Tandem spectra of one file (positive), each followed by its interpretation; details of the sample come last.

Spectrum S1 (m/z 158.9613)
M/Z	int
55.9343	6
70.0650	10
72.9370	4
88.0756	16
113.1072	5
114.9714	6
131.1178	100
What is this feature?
Reads as iron adduct ion (FeC3H5NO3+). This scan alone may not settle the call. (p = 0.95) The spectrum may be mixed. Retention time: 5.2 min. CE 35.

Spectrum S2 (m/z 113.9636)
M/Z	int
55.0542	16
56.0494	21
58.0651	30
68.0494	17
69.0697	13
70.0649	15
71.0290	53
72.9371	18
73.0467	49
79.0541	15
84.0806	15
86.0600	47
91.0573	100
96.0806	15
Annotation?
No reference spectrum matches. No formula scored well. Retention time: 5.2 min. CE 35.

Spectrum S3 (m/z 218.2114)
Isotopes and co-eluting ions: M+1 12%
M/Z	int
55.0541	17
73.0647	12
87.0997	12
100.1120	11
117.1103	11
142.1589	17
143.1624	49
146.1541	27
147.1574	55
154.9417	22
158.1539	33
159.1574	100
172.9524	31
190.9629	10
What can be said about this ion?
Composition C12H28NO2+; not identified further. This scan alone may not settle the call. Some main peaks are unassigned, so the spectrum may be mixed. Retention time: 5.2 min. CE 35.

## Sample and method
Source: Homo sapiens
MS platform: Thermo Orbitrap Fusion Lumos Tribrid
Run details: clinical group: leukemia; method: reversed-phase positive mode; material: pre-infusion CD19 CAR-T cells; outcome: Short term responders; sample source: CAR-T cells
Study: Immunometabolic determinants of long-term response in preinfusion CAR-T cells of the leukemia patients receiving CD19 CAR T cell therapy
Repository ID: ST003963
